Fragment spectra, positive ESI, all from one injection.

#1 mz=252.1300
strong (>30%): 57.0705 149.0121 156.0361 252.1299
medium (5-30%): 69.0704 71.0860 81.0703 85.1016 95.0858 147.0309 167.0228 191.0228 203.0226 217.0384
No confident formula. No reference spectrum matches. Observed at 21.8 min.

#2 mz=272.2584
strong (>30%): 244.2635 [C15H34NO+] 272.2580 [C16H34NO2+ precursor]
medium (5-30%): 57.0705 [C4H9+] 62.0606 [C2H8NO+] 71.0860 [C5H11+] 72.0448 [C3H6NO+] 85.1015 [C6H13+] 90.0553 [C3H8NO2+] 156.0359 245.2669 252.1302 254.2473 261.1351
weak (<5%): 83.0857 [C6H11+]
C16H34NO2+; most likely C16H33NO2 as [M+H]+. No structure assigned. Observed at 21.9 min.

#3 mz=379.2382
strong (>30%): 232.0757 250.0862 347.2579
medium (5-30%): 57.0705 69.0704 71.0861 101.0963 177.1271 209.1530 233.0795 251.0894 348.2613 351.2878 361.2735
Tentatively Octocrylene, CCCCC(CC)COC(=O)C(C#N)=C(c1ccccc1)c1ccccc1 (C24H27NO2, [M+NH4]+). Observed at 22.2 min.

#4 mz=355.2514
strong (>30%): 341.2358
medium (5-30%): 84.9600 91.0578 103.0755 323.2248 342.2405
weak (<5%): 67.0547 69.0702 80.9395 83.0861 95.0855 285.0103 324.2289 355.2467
Mass differences fit CH4O to 323.2248. Low-mass fragments fit 103.0755 C5H11O2+. Formula candidates: C19H36N2O2P+ (63% of fragment height). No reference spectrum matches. Observed at 22.3 min.

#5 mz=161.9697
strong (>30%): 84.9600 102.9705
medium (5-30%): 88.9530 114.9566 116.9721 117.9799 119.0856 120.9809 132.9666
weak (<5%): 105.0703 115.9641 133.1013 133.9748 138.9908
Reads as inorganic or metal-containing ion. Observed at 21.7 min.

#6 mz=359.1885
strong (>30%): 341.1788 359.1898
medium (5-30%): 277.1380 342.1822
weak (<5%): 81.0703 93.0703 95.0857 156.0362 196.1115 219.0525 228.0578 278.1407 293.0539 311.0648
Mass differences fit H2O to 341.1788. Formula candidates: C19H24FN4O2+ (52% of fragment height). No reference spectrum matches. Observed at 21.7 min.

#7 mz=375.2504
strong (>30%): 343.2243 [C20H32NaO3+]
medium (5-30%): 344.2275 375.2502 [C21H36NaO4+ precursor]
weak (<5%): 225.9041 361.2224
Best ion formula, uncertain: C21H36NaO4+. Class: Prenol lipids. Observed at 22.4 min.

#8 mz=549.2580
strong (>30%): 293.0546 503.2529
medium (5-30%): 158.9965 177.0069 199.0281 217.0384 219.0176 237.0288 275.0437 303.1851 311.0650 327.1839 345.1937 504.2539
Mass differences fit CH2O2 to 503.2529. No confident formula. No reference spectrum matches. Observed at 21.8 min.

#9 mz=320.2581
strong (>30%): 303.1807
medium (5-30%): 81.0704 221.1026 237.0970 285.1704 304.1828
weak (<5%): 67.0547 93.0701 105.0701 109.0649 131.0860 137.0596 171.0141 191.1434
Best ion formula, uncertain: C20H34NO2+. The call may need more than this one scan. Some main peaks are unassigned, so the spectrum may be mixed. Observed at 21.7 min.

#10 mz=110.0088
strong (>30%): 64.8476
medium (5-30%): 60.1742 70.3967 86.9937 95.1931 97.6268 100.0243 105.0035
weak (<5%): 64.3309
Reads as magnesium adduct ion (MgC3H4NO2+). Observed at 22.4 min.

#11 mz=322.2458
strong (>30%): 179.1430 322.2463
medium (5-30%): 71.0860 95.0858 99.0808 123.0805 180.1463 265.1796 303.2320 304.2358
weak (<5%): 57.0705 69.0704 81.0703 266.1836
Best ion formula, uncertain: C20H33O3+. The selected precursor is its M+1 isotope peak. Observed at 22.4 min.

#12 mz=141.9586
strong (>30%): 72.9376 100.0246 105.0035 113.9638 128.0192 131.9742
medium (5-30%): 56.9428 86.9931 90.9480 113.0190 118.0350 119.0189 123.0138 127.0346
Reads as iron adduct ion (FeC3H4NO2+). Observed at 22.4 min.

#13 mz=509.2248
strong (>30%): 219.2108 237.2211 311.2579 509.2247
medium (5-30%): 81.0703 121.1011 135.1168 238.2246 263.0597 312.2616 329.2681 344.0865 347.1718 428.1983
Mass differences fit C6H10O5 to 347.1718. Low-mass fragments fit 135.1168 C10H15+, 121.1011 C9H13+, 81.0703 C6H9+. No confident formula. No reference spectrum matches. Observed at 22.1 min.

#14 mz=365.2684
strong (>30%): 365.2688 [C22H37O4+ precursor]
medium (5-30%): 95.0857 [C7H11+] 107.0859 [C8H11+] 135.1169 [C10H15+] 277.2173 [C18H29O2+] 287.2375 [C20H31O+] 305.2482 [C20H33O2+] 315.2309 333.2426 [C21H33O3+] 337.2729 347.2583 [C22H35O3+]
weak (<5%): 69.0703 [C5H9+] 97.0652 [C6H9O+] 133.1017 [C10H13+]
C22H37O4+; most likely C22H36O4 as [M+H]+. No structure assigned. Observed at 22.0 min.

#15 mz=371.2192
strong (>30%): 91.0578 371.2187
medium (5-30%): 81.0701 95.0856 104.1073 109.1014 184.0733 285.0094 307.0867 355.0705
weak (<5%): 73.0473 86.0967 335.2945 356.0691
Low-mass fragments fit 109.1014 C8H13+, 104.1073 C5H14NO+, 95.0856 C7H11+, 86.0967 C5H12N+, 81.0701 C6H9+. Commonly read as 104.1073 (choline), though other structures fit. No confident formula. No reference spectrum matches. Observed at 21.7 min.

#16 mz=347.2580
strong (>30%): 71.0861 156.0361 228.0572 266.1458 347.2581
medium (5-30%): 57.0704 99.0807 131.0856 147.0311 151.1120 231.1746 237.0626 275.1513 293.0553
Best ion formula, uncertain: C22H35O3+. Observed at 22.2 min.

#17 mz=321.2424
strong (>30%): 285.2424 321.2424 [C20H33O3+ precursor]
medium (5-30%): 57.0705 [C4H9+] 71.0860 [C5H11+] 81.0702 [C6H9+] 85.1015 [C6H13+] 95.0858 [C7H11+] 109.1014 [C8H13+] 179.1429 [C12H19O+] 211.2058 [C14H27O+] 217.1272 265.1795 [C16H25O3+] 286.2458 303.2303
Ion formula C20H33O3+; adduct and structure open. This scan alone may not settle the call. Observed at 22.4 min.

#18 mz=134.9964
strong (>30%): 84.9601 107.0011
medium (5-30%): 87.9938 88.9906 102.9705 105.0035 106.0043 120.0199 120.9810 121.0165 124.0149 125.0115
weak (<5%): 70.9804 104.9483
Reads as metal adduct ion. Observed at 21.9 min.

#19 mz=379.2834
strong (>30%): 347.2577 [C22H35O3+] 351.2889 [C22H39O3+] 379.2840 [C23H39O4+ precursor]
medium (5-30%): 57.0704 [C4H9+] 89.0601 107.0856 [C8H11+] 133.0860 149.1323 [C11H17+] 195.1224 301.2525 [C21H33O+] 319.2629 [C21H35O2+] 329.2473 [C22H33O2+] 361.2739 [C23H37O3+] 363.3099
Best ion formula, uncertain: C23H39O4+. Observed at 22.5 min.

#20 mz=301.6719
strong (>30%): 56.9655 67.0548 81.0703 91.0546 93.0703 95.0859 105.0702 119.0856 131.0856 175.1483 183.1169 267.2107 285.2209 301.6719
Low-mass fragments fit 95.0859 C7H11+, 93.0703 C7H9+, 91.0546 C7H7+, 81.0703 C6H9+, 67.0548 C5H7+. Commonly read as 91.0546 (benzyl or tropylium), though other structures fit. No confident formula. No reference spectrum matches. Observed at 21.7 min.

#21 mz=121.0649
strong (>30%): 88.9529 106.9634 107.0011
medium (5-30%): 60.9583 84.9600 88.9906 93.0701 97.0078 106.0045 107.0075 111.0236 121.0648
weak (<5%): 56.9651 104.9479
Best ion formula, uncertain: C8H9O+. The call may need more than this one scan. Some main peaks are unassigned, so the spectrum may be mixed. Observed at 22.3 min.

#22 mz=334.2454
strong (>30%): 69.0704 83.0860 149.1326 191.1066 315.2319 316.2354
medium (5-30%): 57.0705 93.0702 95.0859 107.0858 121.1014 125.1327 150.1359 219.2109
Best ion formula, uncertain: C21H33O3+. The selected precursor is its M+1 isotope peak. Observed at 22.4 min.

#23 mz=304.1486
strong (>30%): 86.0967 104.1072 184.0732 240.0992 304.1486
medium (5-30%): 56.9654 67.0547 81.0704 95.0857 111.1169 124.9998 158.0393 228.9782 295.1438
Low-mass fragments fit 111.1169 C8H15+, 104.1072 C5H14NO+, 95.0857 C7H11+, 86.0967 C5H12N+, 81.0704 C6H9+, 67.0547 C5H7+. Commonly read as 104.1072 (choline), though other structures fit. No confident formula. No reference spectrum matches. Observed at 22.2 min.

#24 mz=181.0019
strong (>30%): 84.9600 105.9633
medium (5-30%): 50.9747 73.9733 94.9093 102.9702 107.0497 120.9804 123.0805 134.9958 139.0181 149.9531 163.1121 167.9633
Reads as inorganic or metal-containing ion. Observed at 21.8 min.

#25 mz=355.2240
strong (>30%): 355.2235 [C21H32NaO3+ precursor]
medium (5-30%): 67.0547 [C5H7+] 69.0703 [C5H9+] 81.0703 [C6H9+] 93.0702 [C7H9+] 95.0858 [C7H11+] 109.1013 [C8H13+] 121.1012 [C9H13+] 135.1166 [C10H15+] 163.1478 [C12H19+] 244.2139 245.2264 [C18H29+] 262.2245 341.2363
C21H32NaO3+; most likely C21H32O3 as [M+Na]+. No structure assigned. Another ion of the same compound would help confirm this. Observed at 22.5 min.

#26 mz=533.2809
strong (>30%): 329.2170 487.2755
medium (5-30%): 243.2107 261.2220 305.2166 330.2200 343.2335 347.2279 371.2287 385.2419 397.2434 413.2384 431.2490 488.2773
Mass differences fit CH2O2 to 487.2755, C6H10O5 to 371.2287. Formula candidates: C25H46N2O6PS+ (92% of fragment height). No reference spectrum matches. Observed at 21.8 min.

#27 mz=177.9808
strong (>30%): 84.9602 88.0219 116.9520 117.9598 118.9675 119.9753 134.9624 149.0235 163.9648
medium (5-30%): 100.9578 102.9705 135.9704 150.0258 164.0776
Reads as inorganic or metal-containing ion. Observed at 22.1 min.

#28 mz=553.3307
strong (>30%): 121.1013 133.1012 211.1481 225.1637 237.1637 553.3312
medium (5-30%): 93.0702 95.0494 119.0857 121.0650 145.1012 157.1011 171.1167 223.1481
Formula candidates: C37H45O4+ (100% of fragment height). The first would be C37H44O4 as [M+H]+. Assuming C37H45O4+: main product ions: 237.1637 C18H21+, 225.1637 C17H21+, 223.1481 C17H19+, 211.1481 C16H19+, 171.1167 C13H15+, 157.1011 C12H13+, 145.1012 C11H13+, 133.1012 C10H13+, 121.1013 C9H13+, 121.0650 C8H9O+, 119.0857 C9H11+, 95.0494 C6H7O+, 93.0702 C7H9+. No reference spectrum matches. Observed at 22.3 min.

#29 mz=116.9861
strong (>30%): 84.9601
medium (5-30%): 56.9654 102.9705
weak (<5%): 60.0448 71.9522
Reads as inorganic or metal-containing ion. Observed at 21.8 min.

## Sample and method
Organism: Pavona decussata
Acquired on: ThermoTM Q-ExactiveTM mass spectrometer
Preparation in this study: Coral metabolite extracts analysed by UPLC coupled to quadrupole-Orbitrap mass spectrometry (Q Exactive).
Sample metadata: material: coral
Data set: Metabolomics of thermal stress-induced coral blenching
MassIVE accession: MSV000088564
